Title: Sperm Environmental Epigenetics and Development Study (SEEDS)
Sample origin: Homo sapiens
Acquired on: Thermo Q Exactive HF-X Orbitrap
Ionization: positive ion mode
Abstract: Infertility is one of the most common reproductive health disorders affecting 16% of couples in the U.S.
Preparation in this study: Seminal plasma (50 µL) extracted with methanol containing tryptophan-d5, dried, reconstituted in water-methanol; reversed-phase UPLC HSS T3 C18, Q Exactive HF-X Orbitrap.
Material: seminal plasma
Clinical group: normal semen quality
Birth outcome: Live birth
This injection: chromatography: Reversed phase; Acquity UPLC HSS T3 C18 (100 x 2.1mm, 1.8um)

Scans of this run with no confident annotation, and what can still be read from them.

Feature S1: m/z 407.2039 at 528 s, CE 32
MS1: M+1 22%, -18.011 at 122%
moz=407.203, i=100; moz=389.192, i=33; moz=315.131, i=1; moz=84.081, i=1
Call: Best ion formula, uncertain: C20H32NaO7+. Another ion of the same compound would help confirm this.
Peaks: 389.192 = C20H30NaO6+ | 407.203 = C20H32NaO7+ precursor

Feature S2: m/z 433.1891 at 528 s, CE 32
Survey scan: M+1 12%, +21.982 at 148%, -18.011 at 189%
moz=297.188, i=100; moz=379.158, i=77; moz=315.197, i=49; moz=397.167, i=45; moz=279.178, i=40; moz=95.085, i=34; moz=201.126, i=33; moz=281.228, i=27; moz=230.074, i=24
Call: Best ion formula, uncertain: C20H33O8S+.
Ranked candidates for C20H32O8S [M+H]+: C=C1CCC2C(C)(CO)C(O)CCC2(C)C1CC(C1C(=O)OCC1O)S(=O)(=O)O, p=0.42 | other, p=0.58
Peaks: 95.085 = C7H11+ | 279.178 = C17H27OS+ | 297.188 = C17H29O2S+ | 379.158 = C20H27O5S+ | 397.167 = C20H29O6S+

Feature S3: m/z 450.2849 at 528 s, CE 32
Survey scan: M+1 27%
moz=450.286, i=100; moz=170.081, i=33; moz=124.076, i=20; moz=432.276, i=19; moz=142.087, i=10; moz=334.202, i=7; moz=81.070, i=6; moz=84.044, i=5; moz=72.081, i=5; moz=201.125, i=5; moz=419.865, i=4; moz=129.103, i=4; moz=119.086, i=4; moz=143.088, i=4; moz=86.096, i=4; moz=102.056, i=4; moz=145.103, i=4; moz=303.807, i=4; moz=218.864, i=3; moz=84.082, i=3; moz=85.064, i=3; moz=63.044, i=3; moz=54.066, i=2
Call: Best ion formula, uncertain: C25H40NO6+. A better scan would help confirm this.
Peaks: 63.044 = C2H7O2+ | 72.081 = C4H10N+ | 81.070 = C6H9+ | 84.044 = C4H6NO+ | 84.082 = C5H10N+ | 85.064 = C5H9O+ | 86.096 = C5H12N+ | 102.056 = C4H8NO2+ | 119.086 = C9H11+ | 124.076 = C7H10NO+ | 142.087 = C7H12NO2+ | 170.081 = C8H12NO3+ | 334.202 = C19H28NO4+ | 432.276 = C25H38NO5+ | 450.286 = C25H40NO6+ precursor

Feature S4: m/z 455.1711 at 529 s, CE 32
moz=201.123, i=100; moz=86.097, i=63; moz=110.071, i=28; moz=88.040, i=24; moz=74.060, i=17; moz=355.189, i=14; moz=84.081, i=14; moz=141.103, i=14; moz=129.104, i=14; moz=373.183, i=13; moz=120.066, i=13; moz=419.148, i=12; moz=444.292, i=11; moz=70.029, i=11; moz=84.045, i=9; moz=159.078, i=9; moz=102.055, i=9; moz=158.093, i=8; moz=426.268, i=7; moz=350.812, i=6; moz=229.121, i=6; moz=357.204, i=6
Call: By mass alone: 120.066 C4H10NO3+, 110.071 C5H8N3+, 102.055 C4H8NO2+, 88.040 C3H6NO2+, 86.097 C5H12N+, 84.081 C5H10N+, 74.060 C3H8NO+, 70.029 C3H4NO+. Possible markers: 110.071 (histidine immonium), 86.097 (leucine or isoleucine immonium). Ranked ion formulas (unconfirmed): C18H27N6O6S+ (score 0.08, explains 69%). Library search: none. The spectrum may be mixed.

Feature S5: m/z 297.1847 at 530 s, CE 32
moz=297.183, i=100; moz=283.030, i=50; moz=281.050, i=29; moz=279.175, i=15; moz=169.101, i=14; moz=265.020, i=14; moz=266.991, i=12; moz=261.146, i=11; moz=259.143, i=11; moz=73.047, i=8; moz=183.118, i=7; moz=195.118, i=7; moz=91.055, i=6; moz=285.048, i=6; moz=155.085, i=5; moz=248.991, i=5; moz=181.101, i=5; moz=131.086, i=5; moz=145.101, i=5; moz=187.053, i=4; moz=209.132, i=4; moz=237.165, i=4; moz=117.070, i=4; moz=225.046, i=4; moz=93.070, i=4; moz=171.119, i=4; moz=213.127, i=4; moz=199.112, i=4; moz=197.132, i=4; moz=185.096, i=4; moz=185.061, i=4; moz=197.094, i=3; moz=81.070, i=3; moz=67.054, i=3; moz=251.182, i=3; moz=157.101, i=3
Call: Best ion formula, uncertain: C20H25O2+. The spectrum may be mixed.

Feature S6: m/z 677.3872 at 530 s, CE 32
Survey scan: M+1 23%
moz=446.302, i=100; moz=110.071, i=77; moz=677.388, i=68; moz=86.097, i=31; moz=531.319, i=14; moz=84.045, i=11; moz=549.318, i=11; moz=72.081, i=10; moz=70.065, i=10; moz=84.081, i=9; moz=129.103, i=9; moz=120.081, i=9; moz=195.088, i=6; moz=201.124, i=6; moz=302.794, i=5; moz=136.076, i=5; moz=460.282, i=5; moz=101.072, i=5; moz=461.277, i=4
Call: Best ion formula, uncertain: C33H53N6O9+. Another ion of the same compound would help confirm this.
Peaks: 70.065 = C4H8N+ | 72.081 = C4H10N+ | 84.045 = C4H6NO+ | 84.081 = C5H10N+ | 86.097 = C5H12N+ | 101.072 = C4H9N2O+ | 110.071 = C5H8N3+ | 120.081 = C8H10N+ | 129.103 = C6H13N2O+ | 136.076 = C8H10NO+ | 195.088 = C8H11N4O2+ | 201.124 = C9H17N2O3+ | 446.302 = C25H40N3O4+ | 460.282 = C25H38N3O5+ | 461.277 = C24H37N4O5+ | 531.319 = C28H43N4O6+ | 677.388 = C33H53N6O9+ precursor

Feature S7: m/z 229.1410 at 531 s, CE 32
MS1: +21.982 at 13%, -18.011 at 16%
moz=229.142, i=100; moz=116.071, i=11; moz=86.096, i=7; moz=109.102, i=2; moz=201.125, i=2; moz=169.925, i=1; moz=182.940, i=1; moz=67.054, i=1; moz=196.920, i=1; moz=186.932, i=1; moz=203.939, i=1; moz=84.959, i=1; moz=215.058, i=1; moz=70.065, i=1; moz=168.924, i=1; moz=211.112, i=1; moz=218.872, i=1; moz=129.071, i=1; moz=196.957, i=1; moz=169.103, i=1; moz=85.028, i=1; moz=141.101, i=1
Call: Reads as inorganic or metal-containing ion. A better scan would help confirm this.

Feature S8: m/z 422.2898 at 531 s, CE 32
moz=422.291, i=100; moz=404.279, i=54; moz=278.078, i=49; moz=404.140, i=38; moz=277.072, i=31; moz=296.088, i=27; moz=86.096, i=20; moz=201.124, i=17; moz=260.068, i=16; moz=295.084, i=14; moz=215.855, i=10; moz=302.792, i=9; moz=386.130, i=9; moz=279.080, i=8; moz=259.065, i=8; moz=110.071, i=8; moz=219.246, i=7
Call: Best ion formula, uncertain: C24H40NO5+. A better scan would help confirm this. The spectrum may be mixed.

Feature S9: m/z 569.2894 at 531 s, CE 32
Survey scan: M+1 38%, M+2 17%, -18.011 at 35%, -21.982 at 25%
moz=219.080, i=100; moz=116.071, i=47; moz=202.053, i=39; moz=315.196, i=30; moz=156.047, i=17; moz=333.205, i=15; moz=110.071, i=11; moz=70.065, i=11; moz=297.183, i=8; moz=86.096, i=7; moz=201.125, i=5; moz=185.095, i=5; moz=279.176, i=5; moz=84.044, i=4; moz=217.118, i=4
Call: By mass alone: 116.071 C5H10NO2+, 110.071 C5H8N3+, 86.096 C5H12N+, 70.065 C4H8N+. No confident formula. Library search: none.

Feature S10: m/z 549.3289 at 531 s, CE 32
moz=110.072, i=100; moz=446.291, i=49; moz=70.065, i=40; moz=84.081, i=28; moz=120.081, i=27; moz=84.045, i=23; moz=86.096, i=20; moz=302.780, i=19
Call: By mass alone: 120.081 C8H10N+, 86.096 C5H12N+, 84.081 C5H10N+, 70.065 C4H8N+. Possible markers: 120.081 (phenylalanine immonium), 86.096 (leucine or isoleucine immonium), 84.081 (lysine or pipecolate immonium). No confident formula. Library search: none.

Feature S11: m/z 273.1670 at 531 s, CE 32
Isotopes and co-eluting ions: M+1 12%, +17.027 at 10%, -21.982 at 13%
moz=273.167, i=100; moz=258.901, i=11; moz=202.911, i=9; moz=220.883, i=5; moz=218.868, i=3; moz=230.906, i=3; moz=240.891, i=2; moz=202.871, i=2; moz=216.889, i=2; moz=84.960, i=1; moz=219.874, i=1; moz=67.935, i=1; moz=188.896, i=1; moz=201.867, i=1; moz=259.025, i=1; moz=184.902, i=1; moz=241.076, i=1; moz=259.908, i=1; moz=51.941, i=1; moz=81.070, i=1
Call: Reads as inorganic or metal-containing ion.

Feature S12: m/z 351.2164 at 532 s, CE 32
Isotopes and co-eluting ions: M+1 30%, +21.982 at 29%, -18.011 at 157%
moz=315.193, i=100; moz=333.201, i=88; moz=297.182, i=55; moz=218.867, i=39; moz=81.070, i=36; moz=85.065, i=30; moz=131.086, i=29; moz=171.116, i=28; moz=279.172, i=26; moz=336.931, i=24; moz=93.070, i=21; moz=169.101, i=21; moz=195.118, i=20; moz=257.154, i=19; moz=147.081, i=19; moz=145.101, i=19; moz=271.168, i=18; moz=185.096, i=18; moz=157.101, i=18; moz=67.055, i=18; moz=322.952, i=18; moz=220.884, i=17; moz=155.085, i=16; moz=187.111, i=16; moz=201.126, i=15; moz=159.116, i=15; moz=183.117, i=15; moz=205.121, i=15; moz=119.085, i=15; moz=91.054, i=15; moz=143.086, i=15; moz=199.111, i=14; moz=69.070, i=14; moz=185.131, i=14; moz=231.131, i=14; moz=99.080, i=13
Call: Likely formula C20H30O5 ([M+H]+, ion C20H31O5+).

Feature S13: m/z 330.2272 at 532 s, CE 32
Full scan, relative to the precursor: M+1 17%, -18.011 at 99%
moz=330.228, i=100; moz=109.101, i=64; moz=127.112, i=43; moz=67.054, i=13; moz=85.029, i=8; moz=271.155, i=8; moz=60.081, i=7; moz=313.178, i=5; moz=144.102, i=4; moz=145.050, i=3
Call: Likely formula C17H31NO5 ([M+H]+, ion C17H32NO5+).
Peaks: 60.081 = C3H10N+ | 67.054 = C5H7+ | 85.029 = C4H5O2+ | 109.101 = C8H13+ | 127.112 = C8H15O+ | 144.102 = C7H14NO2+ | 145.050 = C6H9O4+ | 271.155 = C14H23O5+ | 330.228 = C17H32NO5+ precursor

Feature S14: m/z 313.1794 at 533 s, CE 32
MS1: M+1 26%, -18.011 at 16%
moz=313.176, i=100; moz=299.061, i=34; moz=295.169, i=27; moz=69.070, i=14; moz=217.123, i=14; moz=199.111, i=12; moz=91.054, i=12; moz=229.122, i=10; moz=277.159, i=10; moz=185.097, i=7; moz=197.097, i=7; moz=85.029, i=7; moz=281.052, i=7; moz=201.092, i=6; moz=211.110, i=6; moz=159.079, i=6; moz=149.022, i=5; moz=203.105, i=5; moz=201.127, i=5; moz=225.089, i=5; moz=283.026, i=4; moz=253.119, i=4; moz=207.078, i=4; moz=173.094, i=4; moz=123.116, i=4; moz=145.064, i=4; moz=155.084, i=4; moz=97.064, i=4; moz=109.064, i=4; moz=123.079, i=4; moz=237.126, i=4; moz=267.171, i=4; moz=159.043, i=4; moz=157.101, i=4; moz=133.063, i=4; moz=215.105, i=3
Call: Mass differences fit H2O to 295.169, 2 H2O to 277.159. By mass alone: 157.101 C12H13+, 91.054 C7H7+, 85.029 C4H5O2+, 69.070 C5H9+. Possible markers: 91.054 (benzyl or tropylium). No confident formula. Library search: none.

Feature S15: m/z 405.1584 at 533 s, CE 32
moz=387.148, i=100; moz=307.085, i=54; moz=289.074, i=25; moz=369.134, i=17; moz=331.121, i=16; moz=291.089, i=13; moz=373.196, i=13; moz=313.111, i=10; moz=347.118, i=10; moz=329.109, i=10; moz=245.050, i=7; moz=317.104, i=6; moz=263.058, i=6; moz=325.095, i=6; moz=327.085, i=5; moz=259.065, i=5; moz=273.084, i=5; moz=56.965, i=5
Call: Mass differences fit H2O to 387.148. No confident formula. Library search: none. The spectrum may be mixed.

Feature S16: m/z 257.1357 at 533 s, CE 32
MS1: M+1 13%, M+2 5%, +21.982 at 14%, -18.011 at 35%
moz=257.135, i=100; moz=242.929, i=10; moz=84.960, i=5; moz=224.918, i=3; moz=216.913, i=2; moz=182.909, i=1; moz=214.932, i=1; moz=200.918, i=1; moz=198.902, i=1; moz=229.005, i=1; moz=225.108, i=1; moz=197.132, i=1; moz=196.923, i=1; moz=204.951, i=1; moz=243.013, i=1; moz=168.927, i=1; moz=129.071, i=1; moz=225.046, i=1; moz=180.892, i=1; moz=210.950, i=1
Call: Reads as inorganic or metal-containing ion.
